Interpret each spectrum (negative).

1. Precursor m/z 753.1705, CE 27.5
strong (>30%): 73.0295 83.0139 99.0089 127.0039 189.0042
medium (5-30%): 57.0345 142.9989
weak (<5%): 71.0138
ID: Fragments with one fitting formula: 142.9989 C5H3O5-, 127.0039 C5H3O4-, 99.0089 C4H3O3-, 83.0139 C4H3O2-, 73.0295 C3H5O2-, 57.0345 C3H5O-.

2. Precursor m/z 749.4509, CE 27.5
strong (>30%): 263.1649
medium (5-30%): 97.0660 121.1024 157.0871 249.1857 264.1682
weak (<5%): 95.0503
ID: Best ion formula, uncertain: C41H65O12-.
Assigned peaks: 95.0503: C6H7O-; 97.0660: C6H9O-; 121.1024: C9H13-; 157.0871: C8H13O3-; 249.1857: C16H25O2-; 263.1649: C16H23O3-

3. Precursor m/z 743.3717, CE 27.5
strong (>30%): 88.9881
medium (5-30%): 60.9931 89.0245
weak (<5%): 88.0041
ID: Fragments with one fitting formula: 89.0245 C3H5O3-. Often a marker: 89.0245 (lactate); isomers are possible. Ranked ion formulas (unconfirmed): C34H55N4O14-, score 0.08.

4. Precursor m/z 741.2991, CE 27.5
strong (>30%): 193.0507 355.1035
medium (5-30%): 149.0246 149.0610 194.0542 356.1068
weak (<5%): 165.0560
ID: Ranked ion formulas (unconfirmed): C35H49O17-, score 0.29.

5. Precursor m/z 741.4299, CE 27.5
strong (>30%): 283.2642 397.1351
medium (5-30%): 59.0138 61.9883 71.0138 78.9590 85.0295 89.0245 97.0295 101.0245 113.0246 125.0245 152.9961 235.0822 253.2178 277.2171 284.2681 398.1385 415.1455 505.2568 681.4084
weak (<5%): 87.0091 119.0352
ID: Fragments with one fitting formula: 125.0245 C6H5O3-, 113.0246 C5H5O3-, 101.0245 C4H5O3-, 97.0295 C5H5O2-, 89.0245 C3H5O3-, 85.0295 C4H5O2-, 71.0138 C3H3O2-, 59.0138 C2H3O2-. Often a marker: 89.0245 (lactate); isomers are possible.

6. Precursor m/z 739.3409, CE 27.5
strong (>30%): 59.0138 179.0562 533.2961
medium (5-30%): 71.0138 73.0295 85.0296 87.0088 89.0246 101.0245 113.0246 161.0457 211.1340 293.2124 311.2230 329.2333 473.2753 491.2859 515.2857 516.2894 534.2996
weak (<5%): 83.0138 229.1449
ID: Fragments with one fitting formula: 113.0246 C5H5O3-, 101.0245 C4H5O3-, 89.0246 C3H5O3-, 87.0088 C3H3O3-, 85.0296 C4H5O2-, 73.0295 C3H5O2-, 71.0138 C3H3O2-, 59.0138 C2H3O2-.

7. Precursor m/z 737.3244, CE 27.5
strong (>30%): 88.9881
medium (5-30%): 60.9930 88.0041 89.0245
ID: Fragments with one fitting formula: 89.0245 C3H5O3-. Often a marker: 89.0245 (lactate); isomers are possible. Ranked ion formulas (unconfirmed): C34H49N4O14-, score 0.17.

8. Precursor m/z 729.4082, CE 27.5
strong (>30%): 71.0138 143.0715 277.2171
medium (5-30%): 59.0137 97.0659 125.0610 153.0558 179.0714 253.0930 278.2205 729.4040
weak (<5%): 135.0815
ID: Fragments with one fitting formula: 153.0558 C8H9O3-, 143.0715 C7H11O3-, 125.0610 C7H9O2-, 97.0659 C6H9O-, 71.0138 C3H3O2-, 59.0137 C2H3O2-.

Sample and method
Organism listed for the study: Coriandrum sativum
MS platform: Q Exactive
Title: Reference metabolome of Coriandrum sativum, several tissues, redundant spectra removed
